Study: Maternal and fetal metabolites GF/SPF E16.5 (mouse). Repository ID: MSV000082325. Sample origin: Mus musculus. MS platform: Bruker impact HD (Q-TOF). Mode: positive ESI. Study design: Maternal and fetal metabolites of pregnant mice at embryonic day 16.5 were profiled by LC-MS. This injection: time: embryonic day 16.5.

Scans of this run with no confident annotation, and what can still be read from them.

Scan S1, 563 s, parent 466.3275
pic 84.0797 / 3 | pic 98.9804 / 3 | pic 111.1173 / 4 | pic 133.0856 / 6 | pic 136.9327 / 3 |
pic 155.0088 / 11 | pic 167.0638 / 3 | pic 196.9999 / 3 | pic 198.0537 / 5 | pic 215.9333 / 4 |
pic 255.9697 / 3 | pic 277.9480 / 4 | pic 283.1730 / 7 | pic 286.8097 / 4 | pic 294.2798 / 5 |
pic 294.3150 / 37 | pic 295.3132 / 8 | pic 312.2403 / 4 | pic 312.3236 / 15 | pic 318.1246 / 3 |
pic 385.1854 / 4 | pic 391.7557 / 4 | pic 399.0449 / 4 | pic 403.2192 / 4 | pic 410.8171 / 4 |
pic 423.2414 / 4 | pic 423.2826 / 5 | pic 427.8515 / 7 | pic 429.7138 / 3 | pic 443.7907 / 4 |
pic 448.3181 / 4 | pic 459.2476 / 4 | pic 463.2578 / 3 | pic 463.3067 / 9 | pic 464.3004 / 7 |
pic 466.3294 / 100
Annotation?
Assigned ions: 312.3236 C20H42NO+, 294.3150 C20H40N+, 155.0088 C3H8O5P+. Tentatively the lipid LPE O-18:1 (C23H48NO6P, [M+H]+).

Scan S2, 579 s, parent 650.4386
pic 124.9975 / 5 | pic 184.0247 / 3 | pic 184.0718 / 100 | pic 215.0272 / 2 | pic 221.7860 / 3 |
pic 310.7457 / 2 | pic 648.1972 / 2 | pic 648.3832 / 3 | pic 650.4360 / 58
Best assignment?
Tentatively the lipid PC 25:1;O (C33H64NO9P, [M+H]+). This scan alone may not settle the call.

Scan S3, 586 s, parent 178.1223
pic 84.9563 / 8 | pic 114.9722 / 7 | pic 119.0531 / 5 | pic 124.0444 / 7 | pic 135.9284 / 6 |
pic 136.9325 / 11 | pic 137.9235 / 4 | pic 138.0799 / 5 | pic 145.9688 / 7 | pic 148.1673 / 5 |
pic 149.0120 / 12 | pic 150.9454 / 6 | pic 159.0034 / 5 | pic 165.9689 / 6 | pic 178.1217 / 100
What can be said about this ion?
Ion formula C11H16NO+; adduct and structure open. This scan alone may not settle the call.

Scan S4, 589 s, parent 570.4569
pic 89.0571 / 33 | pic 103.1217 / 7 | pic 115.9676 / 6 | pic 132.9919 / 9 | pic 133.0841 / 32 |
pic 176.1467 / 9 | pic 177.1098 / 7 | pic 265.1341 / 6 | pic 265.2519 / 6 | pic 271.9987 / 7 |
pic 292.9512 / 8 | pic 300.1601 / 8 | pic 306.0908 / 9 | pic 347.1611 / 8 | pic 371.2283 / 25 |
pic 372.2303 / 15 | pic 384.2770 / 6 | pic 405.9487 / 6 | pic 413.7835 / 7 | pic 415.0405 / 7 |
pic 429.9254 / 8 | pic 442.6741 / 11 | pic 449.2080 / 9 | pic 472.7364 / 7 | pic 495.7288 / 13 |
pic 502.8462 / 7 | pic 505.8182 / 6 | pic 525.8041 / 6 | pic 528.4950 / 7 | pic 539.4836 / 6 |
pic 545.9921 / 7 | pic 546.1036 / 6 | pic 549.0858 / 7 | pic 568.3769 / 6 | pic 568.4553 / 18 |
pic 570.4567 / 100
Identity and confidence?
Best ion formula, uncertain: C29H64NO9+. This spectrum alone may not be enough to confirm it.

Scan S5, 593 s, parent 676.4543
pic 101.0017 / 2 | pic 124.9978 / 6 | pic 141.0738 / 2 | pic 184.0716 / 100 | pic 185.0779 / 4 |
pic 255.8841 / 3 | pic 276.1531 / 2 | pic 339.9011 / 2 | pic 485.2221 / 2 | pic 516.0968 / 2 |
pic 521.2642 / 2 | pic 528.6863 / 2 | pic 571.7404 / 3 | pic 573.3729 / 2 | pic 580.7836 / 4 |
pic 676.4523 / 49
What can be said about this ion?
Likely formula C35H66NO9P ([M+H]+, ion C35H67NO9P+). Class: Glycerophospholipids. This scan alone may not settle the call.

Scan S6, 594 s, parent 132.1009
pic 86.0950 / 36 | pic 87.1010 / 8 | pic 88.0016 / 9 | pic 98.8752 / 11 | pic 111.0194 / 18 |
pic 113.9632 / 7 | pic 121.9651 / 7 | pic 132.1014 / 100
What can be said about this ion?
Likely formula C6H13NO2 ([M+H]+, ion C6H14NO2+).

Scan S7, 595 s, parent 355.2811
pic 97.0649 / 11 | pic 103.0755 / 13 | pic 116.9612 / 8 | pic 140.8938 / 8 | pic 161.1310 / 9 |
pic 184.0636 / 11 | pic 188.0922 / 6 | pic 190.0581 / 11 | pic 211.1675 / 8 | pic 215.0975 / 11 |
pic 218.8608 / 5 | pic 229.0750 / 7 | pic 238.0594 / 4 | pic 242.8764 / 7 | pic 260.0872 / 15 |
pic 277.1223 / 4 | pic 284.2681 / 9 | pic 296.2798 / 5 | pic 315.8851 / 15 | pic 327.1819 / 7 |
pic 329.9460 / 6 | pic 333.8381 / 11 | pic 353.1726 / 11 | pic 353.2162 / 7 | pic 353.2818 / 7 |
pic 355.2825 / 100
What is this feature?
Best ion formula, uncertain: C21H39O4+. This scan alone may not settle the call.

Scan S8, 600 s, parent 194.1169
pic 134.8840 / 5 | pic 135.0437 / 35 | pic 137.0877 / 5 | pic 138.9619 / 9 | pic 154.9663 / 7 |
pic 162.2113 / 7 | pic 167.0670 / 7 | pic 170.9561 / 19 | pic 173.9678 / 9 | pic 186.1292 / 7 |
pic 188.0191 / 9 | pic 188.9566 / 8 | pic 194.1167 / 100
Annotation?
Best ion formula, uncertain: C11H16NO2+.

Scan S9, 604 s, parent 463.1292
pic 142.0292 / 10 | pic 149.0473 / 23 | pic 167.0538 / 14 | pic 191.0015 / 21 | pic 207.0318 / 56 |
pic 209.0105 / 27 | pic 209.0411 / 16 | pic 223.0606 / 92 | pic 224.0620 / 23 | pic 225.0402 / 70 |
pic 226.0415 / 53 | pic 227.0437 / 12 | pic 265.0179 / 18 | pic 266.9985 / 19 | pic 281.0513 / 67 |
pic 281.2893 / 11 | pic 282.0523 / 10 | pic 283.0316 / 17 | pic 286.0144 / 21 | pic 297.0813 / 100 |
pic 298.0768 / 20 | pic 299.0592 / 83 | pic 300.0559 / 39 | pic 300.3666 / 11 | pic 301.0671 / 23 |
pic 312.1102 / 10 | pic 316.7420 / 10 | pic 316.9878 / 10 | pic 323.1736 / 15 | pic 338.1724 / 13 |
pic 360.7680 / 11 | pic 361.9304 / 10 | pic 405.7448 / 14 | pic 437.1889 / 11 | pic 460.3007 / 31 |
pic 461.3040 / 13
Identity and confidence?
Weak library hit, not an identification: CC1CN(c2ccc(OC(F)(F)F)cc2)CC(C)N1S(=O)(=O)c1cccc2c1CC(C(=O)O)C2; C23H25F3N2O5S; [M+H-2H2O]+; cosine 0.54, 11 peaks. Formula: undetermined.

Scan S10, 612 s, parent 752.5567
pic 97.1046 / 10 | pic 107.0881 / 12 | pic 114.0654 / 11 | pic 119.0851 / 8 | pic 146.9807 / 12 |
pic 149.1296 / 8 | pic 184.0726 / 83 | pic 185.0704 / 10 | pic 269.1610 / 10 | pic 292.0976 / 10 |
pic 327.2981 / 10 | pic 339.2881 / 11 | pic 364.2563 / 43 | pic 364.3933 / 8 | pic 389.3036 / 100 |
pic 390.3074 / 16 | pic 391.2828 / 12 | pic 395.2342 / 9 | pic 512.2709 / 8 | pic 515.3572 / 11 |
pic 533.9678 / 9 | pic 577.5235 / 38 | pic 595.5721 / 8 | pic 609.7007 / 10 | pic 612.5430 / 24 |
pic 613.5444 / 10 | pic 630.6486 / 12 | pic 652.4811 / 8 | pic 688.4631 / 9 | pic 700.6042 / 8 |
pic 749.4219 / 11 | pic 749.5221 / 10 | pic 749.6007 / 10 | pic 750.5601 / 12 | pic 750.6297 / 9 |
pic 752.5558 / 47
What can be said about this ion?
Fragment formulas: 389.3036 C25H41O3+, 184.0726 C5H15NO4P+. Best ion formula, uncertain: C43H79NO7P+.

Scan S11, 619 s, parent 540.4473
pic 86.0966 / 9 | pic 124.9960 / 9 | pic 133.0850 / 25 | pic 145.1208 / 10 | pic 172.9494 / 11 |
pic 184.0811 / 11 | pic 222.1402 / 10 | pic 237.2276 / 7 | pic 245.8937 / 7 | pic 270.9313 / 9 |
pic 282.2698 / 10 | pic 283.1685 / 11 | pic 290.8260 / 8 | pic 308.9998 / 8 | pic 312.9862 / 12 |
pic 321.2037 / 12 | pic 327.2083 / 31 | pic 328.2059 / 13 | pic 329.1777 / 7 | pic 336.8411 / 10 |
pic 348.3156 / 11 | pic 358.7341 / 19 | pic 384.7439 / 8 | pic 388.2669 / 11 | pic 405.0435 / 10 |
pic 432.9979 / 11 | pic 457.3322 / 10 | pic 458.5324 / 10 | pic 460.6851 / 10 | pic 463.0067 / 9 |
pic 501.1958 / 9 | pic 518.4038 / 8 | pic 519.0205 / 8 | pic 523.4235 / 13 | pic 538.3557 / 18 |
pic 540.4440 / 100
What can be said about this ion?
Best ion formula, uncertain: C28H62NO8+. This spectrum alone may not be enough to confirm it.

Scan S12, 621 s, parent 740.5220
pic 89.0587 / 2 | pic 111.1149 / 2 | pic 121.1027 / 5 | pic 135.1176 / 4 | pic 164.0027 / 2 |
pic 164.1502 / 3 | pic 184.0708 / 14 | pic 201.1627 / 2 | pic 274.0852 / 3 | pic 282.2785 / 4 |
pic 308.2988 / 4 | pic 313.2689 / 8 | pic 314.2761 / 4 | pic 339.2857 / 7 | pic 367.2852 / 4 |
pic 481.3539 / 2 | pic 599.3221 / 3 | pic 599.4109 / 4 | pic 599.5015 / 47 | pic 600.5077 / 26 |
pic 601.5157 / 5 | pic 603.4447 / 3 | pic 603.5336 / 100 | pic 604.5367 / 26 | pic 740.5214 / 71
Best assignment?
Peaks explained: 603.5336 C39H71O4+, 601.5157 C39H69O4+, 600.5077 C35H71NO4P+, 599.5015 C39H67O4+, 282.2785 C18H36NO+. Best ion formula, uncertain: C41H75NO8P+. Class: Glycerophospholipids.

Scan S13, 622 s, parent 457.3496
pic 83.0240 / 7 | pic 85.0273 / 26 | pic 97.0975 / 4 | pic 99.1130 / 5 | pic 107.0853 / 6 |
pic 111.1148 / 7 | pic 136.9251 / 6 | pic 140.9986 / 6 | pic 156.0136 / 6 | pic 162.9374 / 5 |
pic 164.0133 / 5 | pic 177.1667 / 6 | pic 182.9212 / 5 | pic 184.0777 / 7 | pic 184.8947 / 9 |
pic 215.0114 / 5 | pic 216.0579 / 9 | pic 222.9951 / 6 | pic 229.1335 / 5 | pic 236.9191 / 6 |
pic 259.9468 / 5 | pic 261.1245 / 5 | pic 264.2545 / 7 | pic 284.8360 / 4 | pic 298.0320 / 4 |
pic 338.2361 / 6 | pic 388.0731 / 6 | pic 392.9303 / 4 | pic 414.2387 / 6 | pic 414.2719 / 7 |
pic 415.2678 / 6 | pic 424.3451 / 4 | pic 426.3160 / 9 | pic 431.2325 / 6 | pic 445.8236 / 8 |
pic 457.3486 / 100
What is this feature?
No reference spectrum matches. Formula: undetermined.

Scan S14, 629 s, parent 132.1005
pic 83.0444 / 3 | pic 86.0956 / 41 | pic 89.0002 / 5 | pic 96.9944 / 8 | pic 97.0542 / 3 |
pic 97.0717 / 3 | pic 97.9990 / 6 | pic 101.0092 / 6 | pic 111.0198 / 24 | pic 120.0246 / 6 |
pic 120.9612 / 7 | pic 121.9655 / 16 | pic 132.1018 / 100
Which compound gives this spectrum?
Likely formula C6H13NO2 ([M+H]+, ion C6H14NO2+).

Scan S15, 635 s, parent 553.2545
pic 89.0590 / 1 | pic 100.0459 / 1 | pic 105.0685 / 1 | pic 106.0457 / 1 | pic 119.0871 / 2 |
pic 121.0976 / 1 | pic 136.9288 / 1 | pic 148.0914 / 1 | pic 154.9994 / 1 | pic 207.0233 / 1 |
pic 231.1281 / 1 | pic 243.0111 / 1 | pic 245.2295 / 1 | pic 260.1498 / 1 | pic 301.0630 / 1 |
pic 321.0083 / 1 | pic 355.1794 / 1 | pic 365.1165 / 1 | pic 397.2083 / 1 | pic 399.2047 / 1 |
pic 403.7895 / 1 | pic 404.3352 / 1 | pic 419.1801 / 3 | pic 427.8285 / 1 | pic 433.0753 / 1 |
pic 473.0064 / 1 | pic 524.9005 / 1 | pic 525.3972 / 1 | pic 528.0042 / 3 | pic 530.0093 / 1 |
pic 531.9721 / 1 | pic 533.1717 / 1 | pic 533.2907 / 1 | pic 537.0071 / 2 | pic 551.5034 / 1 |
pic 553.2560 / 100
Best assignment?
Best ion formula, uncertain: C33H38NaO6+. Another ion of the same compound would help confirm this.

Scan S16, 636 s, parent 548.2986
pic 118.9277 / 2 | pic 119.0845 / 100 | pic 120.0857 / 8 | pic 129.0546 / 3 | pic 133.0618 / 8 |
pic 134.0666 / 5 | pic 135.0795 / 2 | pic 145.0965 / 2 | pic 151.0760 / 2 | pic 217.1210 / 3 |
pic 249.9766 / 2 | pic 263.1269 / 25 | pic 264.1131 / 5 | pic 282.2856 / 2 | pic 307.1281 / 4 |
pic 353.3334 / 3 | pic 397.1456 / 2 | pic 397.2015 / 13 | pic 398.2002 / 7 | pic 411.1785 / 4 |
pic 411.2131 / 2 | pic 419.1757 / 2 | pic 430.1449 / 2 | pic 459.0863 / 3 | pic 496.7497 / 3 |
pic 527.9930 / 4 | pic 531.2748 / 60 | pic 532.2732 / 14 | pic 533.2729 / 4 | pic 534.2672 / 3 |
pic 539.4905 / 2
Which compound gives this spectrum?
Peaks explained: 531.2748 C33H39O6+, 397.2015 C24H29O5+, 263.1269 C15H19O4+, 119.0845 C9H11+. Likely formula C33H38O6 ([M+NH4]+, ion C33H42NO6+).
